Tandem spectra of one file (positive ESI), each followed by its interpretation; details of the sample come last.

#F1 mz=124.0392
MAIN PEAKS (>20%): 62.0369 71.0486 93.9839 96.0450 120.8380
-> Best ion formula, uncertain: C6H6NO2+. The spectrum may be mixed. Retention time: 22 s. Collision energy 53.

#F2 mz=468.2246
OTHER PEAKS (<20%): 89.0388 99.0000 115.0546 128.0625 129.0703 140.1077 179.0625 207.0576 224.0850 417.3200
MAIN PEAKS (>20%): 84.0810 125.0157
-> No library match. Ranked ion formulas (unconfirmed): C22H35N3O6P+ 0.12. Retention time: 113 s. Collision energy 53.

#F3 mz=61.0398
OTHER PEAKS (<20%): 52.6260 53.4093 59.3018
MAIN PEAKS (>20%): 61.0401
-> Best ion formula, uncertain: CH5N2O+. Possibly formed in the source. Retention time: 127 s. Collision energy 53.

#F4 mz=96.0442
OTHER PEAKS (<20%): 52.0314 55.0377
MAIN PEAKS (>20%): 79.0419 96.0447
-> Likely formula C5H5NO ([M+H]+, ion C5H6NO+). Retention time: 154 s. Collision energy 53.
Peak assignments: 79.0419 C5H5N+•; 96.0447 C5H6NO+ precursor
Chance of each structure for C5H5NO [M+H]+: Pyridine-N-oxide, [O-][n+]1ccccc1, p=0.37; N-cyclopenta-2,4-dien-1-ylidenehydroxylamine, ON=C1C=CC=C1, p=0.21; not listed, p=0.42

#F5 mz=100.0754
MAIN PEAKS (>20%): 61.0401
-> Best ion formula, uncertain: C5H10NO+. Much of the strong signal is not assigned to this ion. Retention time: 203 s. Collision energy 53.

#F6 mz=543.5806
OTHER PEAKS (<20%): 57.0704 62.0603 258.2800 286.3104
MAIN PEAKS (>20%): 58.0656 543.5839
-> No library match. Formula: undetermined. Retention time: 225 s. Collision energy 53.

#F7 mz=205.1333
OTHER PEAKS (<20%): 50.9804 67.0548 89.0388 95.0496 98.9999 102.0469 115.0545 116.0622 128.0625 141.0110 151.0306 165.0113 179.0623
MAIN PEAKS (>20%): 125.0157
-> The ion is C12H17N2O+. This scan alone may not settle the call. Much of the strong signal is not assigned to this ion. Retention time: 264 s. Collision energy 53.

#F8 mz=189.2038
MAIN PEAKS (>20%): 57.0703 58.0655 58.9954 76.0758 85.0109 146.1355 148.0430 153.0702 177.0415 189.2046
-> The ion is C11H26NO+. The selected precursor is its M+1 isotope peak. Retention time: 267 s. Collision energy 53.

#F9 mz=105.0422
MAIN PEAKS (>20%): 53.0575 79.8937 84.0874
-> The ion is C4H6N2Na+. This ion alone may not settle the call. Much of the strong signal is not assigned to this ion. Retention time: 268 s. Collision energy 53.

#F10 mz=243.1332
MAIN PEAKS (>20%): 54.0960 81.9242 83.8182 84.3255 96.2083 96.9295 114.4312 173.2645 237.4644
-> Best ion formula, uncertain: C11H19N2O4+. This ion alone may not settle the call. Much of the strong signal is not assigned to this ion. Retention time: 298 s. Collision energy 53.

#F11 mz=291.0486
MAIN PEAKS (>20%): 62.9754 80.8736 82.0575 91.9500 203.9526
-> Likely inorganic or metal-containing ion. Retention time: 301 s. Collision energy 53.

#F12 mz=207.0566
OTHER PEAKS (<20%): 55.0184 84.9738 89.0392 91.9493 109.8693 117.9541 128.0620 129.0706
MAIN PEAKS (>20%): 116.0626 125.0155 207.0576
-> Best ion formula, uncertain: C12H12ClO+. Retention time: 315 s. Collision energy 53.
Peak assignments: 55.0184 C3H3O+ (C9H9Cl lost); 89.0392 C7H5+ (C5H7ClO lost); 116.0626 C9H8+•; 125.0155 C7H6Cl+ (C5H6O lost); 128.0620 C10H8+•; 129.0706 C10H9+ (C2H3ClO lost); 207.0576 C12H12ClO+ precursor

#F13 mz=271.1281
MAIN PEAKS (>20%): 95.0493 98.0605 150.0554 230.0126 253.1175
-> Best ion formula, uncertain: C12H19N2O5+. Retention time: 321 s. Collision energy 53.
Peak assignments: 95.0493 C6H7O+ (C6H12N2O4 lost); 98.0605 C5H8NO+ (C7H11NO4 lost); 150.0554 C8H8NO2+ (C4H11NO3 lost)
Chance of each structure for C12H18N2O5 [M+H]+: C#CCNC(=O)CC1OC(CNC(C)=O)C(O)C1O, p=0.12; not listed, p=0.88

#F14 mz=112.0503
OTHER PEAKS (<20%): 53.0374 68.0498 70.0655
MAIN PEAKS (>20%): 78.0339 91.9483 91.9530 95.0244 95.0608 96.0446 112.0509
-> Best ion formula, uncertain: C4H6N3O+. The call may need more than this one scan. The spectrum may be mixed. Retention time: 476 s. Collision energy 53.

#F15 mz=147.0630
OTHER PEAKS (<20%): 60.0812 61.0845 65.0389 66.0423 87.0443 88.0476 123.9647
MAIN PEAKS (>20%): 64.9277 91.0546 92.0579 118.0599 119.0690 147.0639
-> The ion is C9H8NO+. The selected precursor is its M+1 isotope peak. Retention time: 540 s. Collision energy 53.

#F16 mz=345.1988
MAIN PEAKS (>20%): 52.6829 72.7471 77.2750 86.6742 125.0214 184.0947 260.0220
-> The ion is C14H30N2NaO6+. This ion alone may not settle the call. Retention time: 660 s. Collision energy 53.
Peak assignments: 125.0214 C4H6NaO3+; 184.0947 C7H15NNaO3+ (C7H15NO3 lost)

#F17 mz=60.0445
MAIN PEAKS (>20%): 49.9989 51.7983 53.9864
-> The ion is C2H6NO+. Possibly formed in the source. Much of the strong signal is not assigned to this ion. Retention time: 735 s. Collision energy 53.

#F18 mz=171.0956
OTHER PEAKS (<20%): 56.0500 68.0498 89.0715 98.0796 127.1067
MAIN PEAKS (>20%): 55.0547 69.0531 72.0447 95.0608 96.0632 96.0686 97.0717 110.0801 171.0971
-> The ion is C7H12N3O2+. The selected precursor is its M+1 isotope peak. Retention time: 992 s. Collision energy 53.

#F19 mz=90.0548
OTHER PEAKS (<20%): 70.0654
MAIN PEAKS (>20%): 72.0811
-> The ion is C3H8NO2+. Much of the strong signal is not assigned to this ion. The spectrum may be mixed. Retention time: 1374 s. Collision energy 53.

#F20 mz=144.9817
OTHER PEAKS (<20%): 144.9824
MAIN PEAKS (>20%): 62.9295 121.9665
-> Likely inorganic or metal-containing ion. Retention time: 1410 s. Collision energy 53.

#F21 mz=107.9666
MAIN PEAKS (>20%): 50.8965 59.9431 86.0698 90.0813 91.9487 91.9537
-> Likely inorganic or metal-containing ion. The spectrum may be mixed. Retention time: 1772 s. Collision energy 53.

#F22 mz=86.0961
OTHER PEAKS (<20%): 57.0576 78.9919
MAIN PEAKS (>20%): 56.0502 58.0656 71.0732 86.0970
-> Likely formula C5H11N ([M+H]+, ion C5H12N+). The spectrum may be mixed. Retention time: 1906 s. Collision energy 53.
Peak assignments: 56.0502 C3H6N+ (C2H6 lost); 58.0656 C3H8N+ (C2H4 lost); 86.0970 C5H12N+ precursor
Chance of each structure: N,N-dimethylcyclopropanamine, CN(C)C1CC1 as [M+H]+, p=0.12; 1-(dimethylamino)propan-2-ol, CC(O)CN(C)C as [M+H-H2O]+, p=0.03; not listed, p=0.85

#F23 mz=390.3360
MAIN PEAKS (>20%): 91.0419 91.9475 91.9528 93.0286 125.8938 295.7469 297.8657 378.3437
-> Best ion formula, uncertain: C25H44NO2+. This scan alone may not settle the call. Much of the strong signal is not assigned to this ion. Retention time: 1920 s. Collision energy 53.

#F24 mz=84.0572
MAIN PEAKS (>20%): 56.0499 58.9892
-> Best ion formula, uncertain: C3H6N3+. The spectrum may be mixed. Retention time: 1923 s. Collision energy 53.

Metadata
Source: Rattus norvegicus
Mass spectrometer: Thermo Q Exactive Orbitrap
Preparation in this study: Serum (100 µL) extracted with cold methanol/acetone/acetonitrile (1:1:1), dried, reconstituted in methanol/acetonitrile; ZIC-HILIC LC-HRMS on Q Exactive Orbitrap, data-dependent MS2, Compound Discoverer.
Study design: Untargeted serum metabolomics of rats tested the effect of chronic social isolation, a depression model, and of chronic fluoxetine treatment. Group-housed control and isolated rats received fluoxetine or saline vehicle for 3 weeks.
Health: control (group housed)
Time: 3 weeks treatment
Treatment: vehicle (saline)
Material: serum
Study: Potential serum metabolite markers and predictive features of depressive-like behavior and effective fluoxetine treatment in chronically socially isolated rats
